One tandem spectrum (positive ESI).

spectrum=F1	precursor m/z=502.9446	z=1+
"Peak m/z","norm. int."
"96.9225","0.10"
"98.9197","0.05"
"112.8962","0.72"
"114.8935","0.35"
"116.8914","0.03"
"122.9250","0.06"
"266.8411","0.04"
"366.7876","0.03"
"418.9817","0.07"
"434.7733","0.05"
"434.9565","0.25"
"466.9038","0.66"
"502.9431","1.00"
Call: Reads as inorganic or metal-containing ion. Retention time: 0.8 min.

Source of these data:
Organism: Mus musculus domesticus
Acquired on: Q Exactive
Material: serum
Study: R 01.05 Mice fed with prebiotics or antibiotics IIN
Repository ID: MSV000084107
